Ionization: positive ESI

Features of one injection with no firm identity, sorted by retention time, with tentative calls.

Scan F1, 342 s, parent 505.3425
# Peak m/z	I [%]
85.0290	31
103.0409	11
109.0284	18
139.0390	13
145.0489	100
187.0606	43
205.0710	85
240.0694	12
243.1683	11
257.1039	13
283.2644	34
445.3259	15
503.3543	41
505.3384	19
Low-mass fragments fit 139.0390 C7H7O3+, 109.0284 C6H5O2+, 85.0290 C4H5O2+.

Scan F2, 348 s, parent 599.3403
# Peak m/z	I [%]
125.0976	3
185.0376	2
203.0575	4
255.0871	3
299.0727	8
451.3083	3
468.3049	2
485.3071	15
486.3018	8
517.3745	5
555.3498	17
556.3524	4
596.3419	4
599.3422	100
Neutral losses: CO2 to 555.3498.

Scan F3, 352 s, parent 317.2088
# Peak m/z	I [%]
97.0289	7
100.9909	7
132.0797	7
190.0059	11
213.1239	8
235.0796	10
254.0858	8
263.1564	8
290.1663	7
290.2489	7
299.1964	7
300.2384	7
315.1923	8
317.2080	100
Tentative composition C18H30NaO3+. A better scan would help confirm this.

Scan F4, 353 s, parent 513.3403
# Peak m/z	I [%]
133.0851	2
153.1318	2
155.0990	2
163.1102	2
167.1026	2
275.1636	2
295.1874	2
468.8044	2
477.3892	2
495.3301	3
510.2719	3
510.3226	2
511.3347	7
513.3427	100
Neutral losses: H2O to 495.3301.

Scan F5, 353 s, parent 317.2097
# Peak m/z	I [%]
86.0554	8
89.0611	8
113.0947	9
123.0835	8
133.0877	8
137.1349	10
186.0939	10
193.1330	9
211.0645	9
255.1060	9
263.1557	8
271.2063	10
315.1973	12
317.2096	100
Tentative composition C18H30NaO3+. A better scan would help confirm this.

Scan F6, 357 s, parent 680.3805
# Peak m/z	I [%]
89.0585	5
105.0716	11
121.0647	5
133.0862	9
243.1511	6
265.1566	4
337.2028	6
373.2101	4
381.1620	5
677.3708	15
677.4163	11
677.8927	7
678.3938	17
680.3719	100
Low-mass fragments fit 133.0862 C6H13O3+, 121.0647 C8H9O+. Commonly read as 133.0862 (polyethylene glycol unit), though other structures fit.

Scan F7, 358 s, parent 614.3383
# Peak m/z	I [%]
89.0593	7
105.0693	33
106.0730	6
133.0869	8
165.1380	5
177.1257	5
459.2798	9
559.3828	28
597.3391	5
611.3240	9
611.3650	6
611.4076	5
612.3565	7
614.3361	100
Low-mass fragments fit 105.0693 C8H9+, 89.0593 C4H9O2+. Commonly read as 89.0593 (polyethylene glycol unit), though other structures fit.

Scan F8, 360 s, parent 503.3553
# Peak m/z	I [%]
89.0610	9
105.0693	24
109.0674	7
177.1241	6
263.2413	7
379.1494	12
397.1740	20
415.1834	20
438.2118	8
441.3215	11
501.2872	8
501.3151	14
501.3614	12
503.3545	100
Tentative composition C25H52NaO8+. Another ion of the same compound would help confirm this.
